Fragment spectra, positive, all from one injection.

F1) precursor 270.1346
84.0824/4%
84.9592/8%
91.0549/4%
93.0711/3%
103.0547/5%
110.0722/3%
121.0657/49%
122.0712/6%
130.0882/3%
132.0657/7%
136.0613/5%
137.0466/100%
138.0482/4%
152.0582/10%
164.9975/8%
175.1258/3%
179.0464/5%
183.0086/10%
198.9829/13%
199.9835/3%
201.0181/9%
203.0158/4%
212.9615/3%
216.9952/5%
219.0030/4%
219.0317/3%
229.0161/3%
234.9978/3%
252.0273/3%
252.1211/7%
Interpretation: Best ion formula, uncertain: C13H20NO5+. This scan alone may not settle the call. RT 40 s.

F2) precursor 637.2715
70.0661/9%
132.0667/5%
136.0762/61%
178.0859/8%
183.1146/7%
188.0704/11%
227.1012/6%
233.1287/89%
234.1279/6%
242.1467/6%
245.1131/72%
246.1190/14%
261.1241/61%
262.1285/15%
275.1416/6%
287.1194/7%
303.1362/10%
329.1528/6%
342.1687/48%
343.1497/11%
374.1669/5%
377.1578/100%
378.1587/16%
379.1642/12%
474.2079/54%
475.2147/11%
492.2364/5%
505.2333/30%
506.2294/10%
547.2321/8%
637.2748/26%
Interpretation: C29H41N4O12+; most likely C29H40N4O12 as [M+H]+. No structure assigned. RT 172 s.
Peak assignments: 637.2748 precursor | 547.2321 C27H35N2O10+ (C2H6N2O2 lost) | 506.2294 C28H32N3O6+ | 492.2364 C24H34N3O8+ | 377.1578 C15H25N2O9+ | 374.1669 C13H28NO11+ | 343.1497 C27H19+ | 303.1362 C16H19N2O4+ | 287.1194 C19H15N2O+ | 261.1241 C14H17N2O3+ | 234.1279 C17H16N+ | 233.1287 C13H17N2O2+ | 183.1146 C9H15N2O2+ | 136.0762 C8H10NO+ | 132.0667 C5H10NO3+ | 70.0661 C4H8N+

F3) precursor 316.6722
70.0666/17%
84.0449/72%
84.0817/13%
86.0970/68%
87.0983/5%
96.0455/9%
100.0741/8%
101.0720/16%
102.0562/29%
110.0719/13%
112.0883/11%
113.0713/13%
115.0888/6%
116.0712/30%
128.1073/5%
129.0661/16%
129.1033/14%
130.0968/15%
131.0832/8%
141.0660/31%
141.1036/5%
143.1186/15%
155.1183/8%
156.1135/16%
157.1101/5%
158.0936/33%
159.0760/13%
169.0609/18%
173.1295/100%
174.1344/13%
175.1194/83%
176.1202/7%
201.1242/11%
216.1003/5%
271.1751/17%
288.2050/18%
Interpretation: By mass alone: 116.0712 C5H10NO2+, 113.0713 C5H9N2O+, 110.0719 C5H8N3+, 86.0970 C5H12N+, 84.0817 C5H10N+, 84.0449 C4H6NO+. Commonly read as 86.0970 (leucine or isoleucine immonium), 84.0449 (glutamate or glutamine fragment), though other structures fit. No formula scored well. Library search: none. RT 176 s.

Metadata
Species: Acinonyx jubatus
MS platform: maXis
Study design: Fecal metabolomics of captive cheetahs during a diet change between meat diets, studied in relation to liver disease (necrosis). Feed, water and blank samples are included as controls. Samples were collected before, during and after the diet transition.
Method: C18 positive ESI maXis
Treatment: original diet (Special Beef)
Health: healthy
Material: feces
Project: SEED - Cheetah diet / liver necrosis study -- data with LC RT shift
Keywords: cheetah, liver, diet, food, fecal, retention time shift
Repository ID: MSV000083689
